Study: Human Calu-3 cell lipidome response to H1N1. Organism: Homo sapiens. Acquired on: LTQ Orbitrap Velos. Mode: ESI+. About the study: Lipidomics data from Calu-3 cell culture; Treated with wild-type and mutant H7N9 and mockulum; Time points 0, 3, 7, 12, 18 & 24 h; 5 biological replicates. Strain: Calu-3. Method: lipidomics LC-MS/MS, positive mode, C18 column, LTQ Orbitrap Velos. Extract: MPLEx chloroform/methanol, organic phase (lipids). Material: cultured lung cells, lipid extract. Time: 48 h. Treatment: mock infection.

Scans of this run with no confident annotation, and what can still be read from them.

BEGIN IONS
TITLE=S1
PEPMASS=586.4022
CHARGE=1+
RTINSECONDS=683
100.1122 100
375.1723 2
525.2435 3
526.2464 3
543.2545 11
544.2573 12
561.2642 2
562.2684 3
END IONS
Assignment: Small ions: 100.1122 C6H14N+. Candidate ion formulas, none certain: C35H57NO4P+ 0.13.

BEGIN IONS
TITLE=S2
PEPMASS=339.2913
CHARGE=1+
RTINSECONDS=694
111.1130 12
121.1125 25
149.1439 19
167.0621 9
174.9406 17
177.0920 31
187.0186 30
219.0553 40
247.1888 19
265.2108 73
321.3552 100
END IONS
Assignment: The ion is C21H39O3+. A better scan would help confirm this.

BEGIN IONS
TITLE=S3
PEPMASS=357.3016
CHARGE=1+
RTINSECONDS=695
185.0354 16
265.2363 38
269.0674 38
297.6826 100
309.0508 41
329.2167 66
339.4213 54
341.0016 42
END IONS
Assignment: Tentative composition C21H41O4+. A better scan would help confirm this. Much of the strong signal is not assigned to this ion.

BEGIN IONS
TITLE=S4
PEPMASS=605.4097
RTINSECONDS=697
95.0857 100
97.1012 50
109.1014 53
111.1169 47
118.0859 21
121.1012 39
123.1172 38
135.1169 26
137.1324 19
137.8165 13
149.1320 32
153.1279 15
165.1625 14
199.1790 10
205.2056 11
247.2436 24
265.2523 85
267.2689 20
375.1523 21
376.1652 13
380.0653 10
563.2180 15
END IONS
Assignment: Small ions: 153.1279 C10H17O+, 149.1320 C11H17+, 137.1324 C10H17+, 135.1169 C10H15+, 123.1172 C9H15+, 121.1012 C9H13+, 118.0859 C5H12NO2+, 111.1169 C8H15+, 109.1014 C8H13+, 97.1012 C7H13+, 95.0857 C7H11+. Candidate ion formulas, none certain: C41H53N2O2+ 0.10.

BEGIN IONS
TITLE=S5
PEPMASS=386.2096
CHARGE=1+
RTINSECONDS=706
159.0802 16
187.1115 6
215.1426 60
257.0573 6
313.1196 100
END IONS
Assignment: Candidate ion formulas, none certain: C19H33NO5P+ 0.81. Top candidate: [M+H]+ of C19H32NO5P. Assuming C19H33NO5P+: assigned ions: 313.1196 C15H22O5P+, 257.0573 C11H14O5P+, 215.1426 C15H19O+, 187.1115 C13H15O+, 159.0802 C11H11O+.

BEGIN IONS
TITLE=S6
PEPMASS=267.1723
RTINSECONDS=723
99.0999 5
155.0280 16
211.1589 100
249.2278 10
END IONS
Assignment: Tentative composition C12H28O4P+. Much of the strong signal is not assigned to this ion.

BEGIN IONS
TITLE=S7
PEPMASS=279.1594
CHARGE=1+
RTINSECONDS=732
95.0854 5 C7H11+
109.1014 3
149.0230 100 C8H5O3+
167.0339 2
174.9977 2
261.2219 3
END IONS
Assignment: [M+H]+ of C16H22O4; a weak lead is Dibutyl phthalate, CCCCOC(=O)c1ccccc1C(=O)OCCCC or something close to it. Class: Benzene and substituted derivatives. Estimated probability 0.52.
Chance of each structure for C16H22O4 [M+H]+: Dibutyl phthalate, CCCCOC(=O)c1ccccc1C(=O)OCCCC (0.52); Diisobutyl phthalate, CC(C)COC(=O)c1ccccc1C(=O)OCC(C)C (0.07); MEHP, CCCCC(CC)COC(=O)c1ccccc1C(=O)O (0.05); something else (0.36)

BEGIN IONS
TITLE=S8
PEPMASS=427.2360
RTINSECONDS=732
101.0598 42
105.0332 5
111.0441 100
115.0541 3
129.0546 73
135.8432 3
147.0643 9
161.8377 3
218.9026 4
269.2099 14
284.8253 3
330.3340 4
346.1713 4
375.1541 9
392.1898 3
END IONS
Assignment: Small ions: 129.0546 C6H9O3+, 111.0441 C6H7O2+, 101.0598 C5H9O2+. Candidate ion formulas, none certain: C19H39O8S+ 0.11.

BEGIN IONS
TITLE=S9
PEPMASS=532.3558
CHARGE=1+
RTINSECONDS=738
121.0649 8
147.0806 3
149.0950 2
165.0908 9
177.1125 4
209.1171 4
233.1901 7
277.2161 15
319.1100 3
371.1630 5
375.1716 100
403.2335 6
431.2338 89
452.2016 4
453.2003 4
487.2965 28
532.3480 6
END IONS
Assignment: Precursor loses C2H7N to 487.2965. Candidate ion formulas, none certain: C31H51NO4P+ 0.83. Top candidate: [M+H]+ of C31H50NO4P. Assuming C31H51NO4P+: fragment formulas: 487.2965 C29H44O4P+, 431.2338 C25H36O4P+, 375.1716 C21H28O4P+, 233.1901 C16H25O+, 121.0649 C8H9O+.

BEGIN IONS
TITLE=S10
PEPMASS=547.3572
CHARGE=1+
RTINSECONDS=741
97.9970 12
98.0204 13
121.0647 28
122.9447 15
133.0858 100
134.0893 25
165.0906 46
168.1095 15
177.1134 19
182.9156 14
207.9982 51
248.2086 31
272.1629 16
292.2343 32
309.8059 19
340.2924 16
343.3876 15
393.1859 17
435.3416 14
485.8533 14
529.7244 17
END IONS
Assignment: Small ions: 133.0858 C6H13O3+, 121.0647 C8H9O+. Possible markers: 133.0858 (polyethylene glycol unit).

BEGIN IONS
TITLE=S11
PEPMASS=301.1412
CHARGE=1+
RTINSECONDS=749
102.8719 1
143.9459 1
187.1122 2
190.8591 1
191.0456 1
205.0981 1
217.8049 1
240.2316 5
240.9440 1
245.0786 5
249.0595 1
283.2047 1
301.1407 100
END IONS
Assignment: The ion is C16H22NaO4+. A better scan would help confirm this.

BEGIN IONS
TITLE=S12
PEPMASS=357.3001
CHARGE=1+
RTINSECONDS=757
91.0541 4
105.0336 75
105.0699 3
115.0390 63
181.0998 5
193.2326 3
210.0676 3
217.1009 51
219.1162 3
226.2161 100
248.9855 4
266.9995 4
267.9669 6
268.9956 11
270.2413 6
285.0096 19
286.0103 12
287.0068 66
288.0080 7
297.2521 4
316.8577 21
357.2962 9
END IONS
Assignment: Tentative composition C21H41O4+. A better scan would help confirm this. Much of the strong signal is not assigned to this ion.

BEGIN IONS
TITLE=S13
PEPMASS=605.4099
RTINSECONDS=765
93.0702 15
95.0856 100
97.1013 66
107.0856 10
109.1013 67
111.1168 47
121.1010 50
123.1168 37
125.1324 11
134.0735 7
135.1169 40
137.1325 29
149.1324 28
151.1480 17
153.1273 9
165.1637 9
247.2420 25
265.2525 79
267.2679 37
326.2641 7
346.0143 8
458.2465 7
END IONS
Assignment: Small ions: 165.1637 C12H21+, 153.1273 C10H17O+, 151.1480 C11H19+, 149.1324 C11H17+, 137.1325 C10H17+, 135.1169 C10H15+, 125.1324 C9H17+, 123.1168 C9H15+, 121.1010 C9H13+, 111.1168 C8H15+, 109.1013 C8H13+, 107.0856 C8H11+, 97.1013 C7H13+, 95.0856 C7H11+, 93.0702 C7H9+. Candidate ion formulas, none certain: C32H61O8S+ 0.17.

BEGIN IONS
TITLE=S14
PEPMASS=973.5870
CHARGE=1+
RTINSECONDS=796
319.1090 11 C17H20O4P+
375.1714 100
431.2336 40
487.2961 5
END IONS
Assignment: Tentative composition C58H87O8P2+. Estimated probability 0.83.
Chance of each structure for C29H43O4P [2M+H]+: CC(C)(C)c1cc2c(c(C(C)(C)C)c1)OP(=O)(O)Oc1c(cc(C(C)(C)C)cc1C(C)(C)C)C2 (0.30); something else (0.70)

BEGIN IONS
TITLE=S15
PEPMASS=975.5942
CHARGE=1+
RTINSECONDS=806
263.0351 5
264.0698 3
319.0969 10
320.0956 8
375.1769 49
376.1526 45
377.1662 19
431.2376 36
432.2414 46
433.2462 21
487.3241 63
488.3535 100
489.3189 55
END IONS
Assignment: Tentative composition C58H87O8P2+. What was isolated is the M+2 isotope of that ion. Estimated probability 0.67.

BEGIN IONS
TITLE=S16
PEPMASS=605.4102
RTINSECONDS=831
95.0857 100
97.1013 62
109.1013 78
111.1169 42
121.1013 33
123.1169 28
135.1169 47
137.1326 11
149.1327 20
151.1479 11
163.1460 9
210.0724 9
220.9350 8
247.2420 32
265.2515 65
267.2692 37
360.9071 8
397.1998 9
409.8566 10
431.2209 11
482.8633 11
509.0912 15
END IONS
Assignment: Small ions: 151.1479 C11H19+, 149.1327 C11H17+, 137.1326 C10H17+, 135.1169 C10H15+, 123.1169 C9H15+, 121.1013 C9H13+, 111.1169 C8H15+, 109.1013 C8H13+, 97.1013 C7H13+, 95.0857 C7H11+. Candidate ion formulas, none certain: C41H53N2O2+ 0.08.

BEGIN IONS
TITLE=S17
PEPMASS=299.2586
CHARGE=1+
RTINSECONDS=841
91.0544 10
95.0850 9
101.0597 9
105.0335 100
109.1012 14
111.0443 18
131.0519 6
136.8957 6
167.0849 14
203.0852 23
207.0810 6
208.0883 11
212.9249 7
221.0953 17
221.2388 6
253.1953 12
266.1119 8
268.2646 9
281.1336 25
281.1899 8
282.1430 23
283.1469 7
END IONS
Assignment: Tentative composition C18H35O3+. This ion alone may not settle the call.

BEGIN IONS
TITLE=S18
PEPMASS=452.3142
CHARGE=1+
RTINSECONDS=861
104.1070 28 C5H14NO+
124.9997 2 C2H6O4P+
181.0259 8 C5H10O5P+
184.0730 11 C5H15NO4P+
240.0992 12 C8H19NO5P+
311.2578 7 C19H35O3+
396.1047 1
452.3131 100 C22H47NO6P+ precursor
END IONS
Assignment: Ion C22H47NO6P+, likely [M+H]+ of C22H46NO6P; structure open. Class: Glycerophospholipids. Estimated probability 0.92.

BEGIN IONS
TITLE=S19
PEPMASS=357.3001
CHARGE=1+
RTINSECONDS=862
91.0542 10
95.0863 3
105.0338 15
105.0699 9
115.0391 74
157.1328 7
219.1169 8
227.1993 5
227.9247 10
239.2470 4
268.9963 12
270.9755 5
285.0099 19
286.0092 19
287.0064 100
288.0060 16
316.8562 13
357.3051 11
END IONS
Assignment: Ion C21H41O4+, likely [M+H]+ of C21H40O4; structure open. Much of the strong signal is not assigned to this ion.

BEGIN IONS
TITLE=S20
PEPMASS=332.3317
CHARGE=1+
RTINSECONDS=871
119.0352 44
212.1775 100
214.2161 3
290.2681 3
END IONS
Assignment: Tentative composition C23H42N+.

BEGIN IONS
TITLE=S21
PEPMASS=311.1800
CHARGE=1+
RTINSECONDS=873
91.0544 100 C7H7+
95.0858 3
105.0337 8
105.0700 35 C8H9+
107.0491 28
109.1010 3
115.0545 3
117.0699 28 C9H9+
129.0699 29 C10H9+
135.0440 10
143.0854 7 C11H11+
155.0850 3
161.0961 6
167.0853 12 C13H11+
181.1009 48 C14H13+
193.1007 37 C15H13+
205.1002 11 C16H13+
207.1165 55 C16H15+
219.1164 10 C17H15+ (loss of C7H8)
233.1323 13 C18H17+ (loss of C6H6)
252.2076 3
294.1433 4
END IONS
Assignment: Tentative composition C24H23+. Estimated probability 0.50.

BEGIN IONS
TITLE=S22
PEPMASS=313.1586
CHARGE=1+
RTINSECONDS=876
91.0543 83 C7H7+
95.0855 2
105.0336 19 C7H5O+
107.0492 18 C7H7O+
109.1012 2
111.0442 5
115.0541 6 C9H7+
117.0699 100 C9H9+
129.0546 4
129.0696 2
167.0853 3
183.1012 2
193.1011 7 C15H13+
207.1167 4
217.1008 14 C17H13+ (loss of C6H8O)
235.1114 10 C17H15O+ (loss of C6H6)
271.1654 3
295.1493 3
313.1564 8 C23H21O+ precursor
END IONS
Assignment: Ion C23H21O+, likely [M+H]+ of C23H20O; structure open. A better scan would help confirm this. Estimated probability 0.73.
